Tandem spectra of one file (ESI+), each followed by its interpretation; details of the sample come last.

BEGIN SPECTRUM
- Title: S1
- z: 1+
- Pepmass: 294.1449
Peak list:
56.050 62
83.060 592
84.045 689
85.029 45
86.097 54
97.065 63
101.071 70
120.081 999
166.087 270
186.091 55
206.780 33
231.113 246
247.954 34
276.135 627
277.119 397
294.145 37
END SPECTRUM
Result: Ranked ion formulas (unconfirmed): C12H21N3NaO4+ (95% of fragment height). If right, neutral C12H21N3O4, [M+Na]+. Assuming C12H21N3NaO4+: peaks explained: 277.119 C12H18N2NaO4+, 276.135 C12H19N3NaO3+, 231.113 C11H16N2NaO2+, 186.091 C10H13NNaO+, 166.087 C9H12NO2+, 120.081 C8H10N+, 101.071 C4H9N2O+, 97.065 C6H9O+, 86.097 C5H12N+, 85.029 C4H5O2+, 84.045 C4H6NO+, 83.060 C4H7N2+, 56.050 C3H6N+. Neutral losses: NH3 to 277.119, H2O to 276.135. RT 3.1 min.

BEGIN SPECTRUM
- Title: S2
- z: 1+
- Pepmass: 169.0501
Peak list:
67.054 34
79.054 98 (C6H7+ loss of C2H2O4)
81.070 181 (C6H9+ loss of C2O4)
95.086 141
105.070 37
109.065 284
111.008 204 (C5H3O3+ loss of C3H6O)
111.044 34
123.081 291
126.031 278 (C6H6O3+•)
141.055 999 (C7H9O3+ loss of CO)
151.076 32
169.050 684 (precursor)
END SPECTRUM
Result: Tentatively 2,6-Dimethoxyquinone, COC1=CC(=O)C=C(OC)C1=O (C8H8O4, [M+H]+). (p = 0.69). RT 3.5 min.
Candidates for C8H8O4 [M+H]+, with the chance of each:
- 2,6-Dimethoxyquinone, COC1=CC(=O)C=C(OC)C1=O (0.69)
- 2,5-Dimethoxy-1,4-benzoquinone, COC1=CC(=O)C(OC)=CC1=O (0.08)
- 4,5-dimethoxycyclohexa-3,5-diene-1,2-dione, COC1=CC(=O)C(=O)C=C1OC (0.07)
- 3,5-dimethoxycyclohexa-3,5-diene-1,2-dione, COC1=CC(=O)C(=O)C(OC)=C1 (0.03)
- other (0.13)

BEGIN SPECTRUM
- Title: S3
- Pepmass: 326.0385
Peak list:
70.065 438 (C4H8N+)
81.070 102 (C6H9+)
84.044 129 (C4H6NO+)
86.097 149
90.055 119 (C3H8NO2+)
99.081 77
105.938 39
107.049 70 (C7H7O+)
120.081 74 (C8H10N+)
127.076 66
131.049 51
137.044 61 (C8H9S+)
162.012 85
183.150 53
188.016 57
201.087 150
202.091 60
202.816 40
211.144 97
213.124 228
232.029 177
233.037 386 (C9H7N5OS+•)
246.045 276 (C10H8N5OS+ loss of CH4O2S)
251.999 70
260.023 156
261.032 248 (C10H7N5O2S+•)
262.040 61 (C10H8N5O2S+ loss of CH4OS)
264.002 61 (C9H6N5OS2+ loss of C2H6O2)
279.997 106 (C9H6N5O2S2+ loss of C2H6O)
295.018 69
308.027 367
326.038 999 (precursor)
END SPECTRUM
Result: Tentatively Urothion, CSc1c(C(O)CO)sc2nc3nc(N)[nH]c(=O)c3nc12 (C11H11N5O3S2, [M+H]+). (p = 0.67). RT 3.3 min.
Candidates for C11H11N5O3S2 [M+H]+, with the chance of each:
- Urothion, CSc1c(C(O)CO)sc2nc3nc(N)[nH]c(=O)c3nc12 (0.67)
- other (0.33)

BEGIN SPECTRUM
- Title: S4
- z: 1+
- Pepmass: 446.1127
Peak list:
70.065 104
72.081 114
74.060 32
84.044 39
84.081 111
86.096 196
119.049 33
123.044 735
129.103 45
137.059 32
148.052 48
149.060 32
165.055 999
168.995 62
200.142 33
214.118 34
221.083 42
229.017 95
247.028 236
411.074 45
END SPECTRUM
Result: Fragments with one fitting formula: 86.096 C5H12N+, 84.081 C5H10N+, 72.081 C4H10N+, 70.065 C4H8N+. Possible markers: 86.096 (leucine or isoleucine immonium). RT 3.5 min.

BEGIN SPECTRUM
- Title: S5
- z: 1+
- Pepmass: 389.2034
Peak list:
56.050 74 (C3H6N+)
70.065 111 (C4H8N+)
72.081 97 (C4H10N+)
83.060 347 (C4H7N2+)
84.044 999 (C4H6NO+)
84.081 52 (C5H10N+)
86.097 540 (C5H12N+)
101.071 70 (C4H9N2O+)
102.055 180 (C4H8NO2+)
129.066 285 (C5H9N2O2+)
132.102 392 (C6H14NO2+)
167.082 113 (C8H11N2O2+)
195.077 88 (C9H11N2O3+)
197.129 121 (C10H17N2O2+)
212.103 255 (C9H14N3O3+)
230.824 44
240.099 264 (C10H14N3O4+)
241.082 114 (C10H13N2O5+)
243.134 73 (C11H19N2O4+)
258.109 85 (C10H16N3O5+)
354.164 74
371.191 261
END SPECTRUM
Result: [M+H]+ of C16H28N4O7; a weak lead is Gln-Glu-Leu, CC(C)CC(NC(=O)C(CCC(=O)O)NC(=O)C(N)CCC(N)=O)C(=O)O or something close to it. (p = 0.50). RT 3.2 min.
Candidates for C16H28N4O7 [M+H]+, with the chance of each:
- Gln-Glu-Leu, CC(C)CC(NC(=O)C(CCC(=O)O)NC(=O)C(N)CCC(N)=O)C(=O)O (0.34)
- Gln-Glu-Ile, CCC(C)C(NC(=O)C(CCC(=O)O)NC(=O)C(N)CCC(N)=O)C(=O)O (0.09)
- Glu-Gln-Leu, CC(C)CC(NC(=O)C(CCC(N)=O)NC(=O)C(N)CCC(=O)O)C(=O)O (0.08)
- other (0.49)

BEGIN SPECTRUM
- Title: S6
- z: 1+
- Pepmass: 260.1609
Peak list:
56.050 56 (C3H6N+)
69.070 79 (C5H9+)
83.060 863 (C4H7N2+)
84.044 936 (C4H6NO+)
86.096 923 (C5H12N+)
101.071 102 (C4H9N2O+)
106.125 33
113.059 52
129.066 130 (C5H9N2O2+)
132.102 408 (C6H14NO2+)
141.065 45
143.117 67
196.145 182 (C10H18N3O+ loss of CH2O2 + H2O)
197.128 505
220.814 37
231.896 40
242.150 999
243.134 500
260.161 64 (precursor)
END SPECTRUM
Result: Likely formula C11H21N3O4 ([M+H]+, ion C11H22N3O4+). Class: Carboxylic acids and derivatives. (p = 0.98). RT 2.1 min.
Candidates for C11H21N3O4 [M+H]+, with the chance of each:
- Gln-Ile, CCC(C)C(NC(=O)C(N)CCC(N)=O)C(=O)O (0.10)
- Gln-Leu, CC(C)CC(NC(=O)C(N)CCC(N)=O)C(=O)O (0.06)
- other (0.84)

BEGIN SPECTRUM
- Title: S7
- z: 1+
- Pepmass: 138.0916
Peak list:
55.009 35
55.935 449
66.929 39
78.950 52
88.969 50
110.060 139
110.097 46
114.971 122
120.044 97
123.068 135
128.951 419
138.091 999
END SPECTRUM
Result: Likely formula C8H11NO ([M+H]+, ion C8H12NO+). RT 1.8 min.

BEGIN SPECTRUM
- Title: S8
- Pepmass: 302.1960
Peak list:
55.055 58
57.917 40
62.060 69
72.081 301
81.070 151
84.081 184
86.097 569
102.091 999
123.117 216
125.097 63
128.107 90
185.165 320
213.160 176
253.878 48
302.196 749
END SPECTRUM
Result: Fragments with one fitting formula: 86.097 C5H12N+, 84.081 C5H10N+, 81.070 C6H9+, 72.081 C4H10N+, 62.060 C2H8NO+, 55.055 C4H7+. Possible markers: 86.097 (leucine or isoleucine immonium), 84.081 (lysine or pipecolate immonium). RT 3.1 min.

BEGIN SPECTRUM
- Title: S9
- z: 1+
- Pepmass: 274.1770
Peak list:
52.067 37
55.055 43 (C4H7+)
55.983 30
70.065 47 (C4H8N+)
71.053 38
72.081 292 (C4H10N+)
75.990 32
79.055 37
86.097 575 (C5H12N+)
107.018 39
107.049 37
115.087 999 (C5H11N2O+)
126.023 41
132.102 589 (C6H14NO2+)
143.082 959 (C6H11N2O2+)
149.060 73 (C9H9O2+)
157.097 48 (C7H13N2O2+)
157.134 48 (C8H17N2O+)
175.109 63 (C7H15N2O3+ loss of C5H9NO)
203.139 197 (C9H19N2O3+ loss of C3H5NO)
274.175 47
END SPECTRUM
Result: Likely formula C12H23N3O4 ([M+H]+, ion C12H24N3O4+). (p = 0.75). RT 3.4 min.
Candidates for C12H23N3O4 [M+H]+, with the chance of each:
- Ala-Ala-Leu, CC(C)CC(NC(=O)C(C)NC(=O)C(C)N)C(=O)O (0.21)
- Ala-Ala-Ile, CCC(C)C(NC(=O)C(C)NC(=O)C(C)N)C(=O)O (0.06)
- other (0.73)

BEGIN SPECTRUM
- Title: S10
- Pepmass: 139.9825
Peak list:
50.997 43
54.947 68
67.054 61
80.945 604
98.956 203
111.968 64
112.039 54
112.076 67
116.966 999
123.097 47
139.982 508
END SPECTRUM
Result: Reads as inorganic or metal-containing ion. (p = 0.80). RT 2.0 min.

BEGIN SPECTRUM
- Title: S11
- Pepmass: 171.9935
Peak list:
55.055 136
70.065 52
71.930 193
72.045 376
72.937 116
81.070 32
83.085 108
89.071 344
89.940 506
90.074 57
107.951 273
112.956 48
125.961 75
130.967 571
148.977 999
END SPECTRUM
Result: Reads as inorganic or metal-containing ion. (p = 0.80). RT 3.5 min.

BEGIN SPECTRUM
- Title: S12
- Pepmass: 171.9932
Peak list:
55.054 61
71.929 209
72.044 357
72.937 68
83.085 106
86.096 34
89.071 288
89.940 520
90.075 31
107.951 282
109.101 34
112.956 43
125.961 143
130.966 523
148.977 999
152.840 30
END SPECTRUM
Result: Reads as inorganic or metal-containing ion. (p = 0.80). RT 2.4 min.

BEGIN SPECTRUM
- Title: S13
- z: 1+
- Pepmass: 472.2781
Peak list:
70.065 999 (C4H8N+)
74.060 86 (C3H8NO+)
85.002 32
86.097 455 (C5H12N+)
90.951 31
114.909 37
153.102 51
157.134 164
173.092 47 (C7H13N2O3+)
181.097 79
185.128 113
187.108 898
269.002 35
270.145 58
288.156 108 (C12H22N3O5+)
426.005 36
454.266 140
END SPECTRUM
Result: Likely formula C21H37N5O7 ([M+H]+, ion C21H38N5O7+). Class: Polypeptides. (p = 0.87). RT 3.5 min.

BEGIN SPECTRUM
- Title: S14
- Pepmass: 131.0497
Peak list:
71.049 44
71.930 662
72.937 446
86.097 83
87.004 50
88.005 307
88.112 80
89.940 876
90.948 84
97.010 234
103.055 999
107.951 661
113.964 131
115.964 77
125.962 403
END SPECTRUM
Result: Tentatively Cinnamic acid, O=C(O)C=Cc1ccccc1 (C9H8O2, [M+H-H2O]+). Some main peaks are unassigned, so the spectrum may be mixed. RT 1.8 min.

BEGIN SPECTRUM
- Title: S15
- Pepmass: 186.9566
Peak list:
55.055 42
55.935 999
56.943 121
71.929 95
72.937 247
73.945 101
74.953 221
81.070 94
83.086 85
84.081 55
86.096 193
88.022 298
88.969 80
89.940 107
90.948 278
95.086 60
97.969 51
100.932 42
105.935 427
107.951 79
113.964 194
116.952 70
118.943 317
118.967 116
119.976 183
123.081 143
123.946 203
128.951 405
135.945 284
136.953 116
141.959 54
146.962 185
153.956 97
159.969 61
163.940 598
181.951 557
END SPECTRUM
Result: Reads as inorganic or metal-containing ion. (p = 0.80). RT 2.3 min.

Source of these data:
Organism: Mus musculus
Acquired on: Q Exactive
Title: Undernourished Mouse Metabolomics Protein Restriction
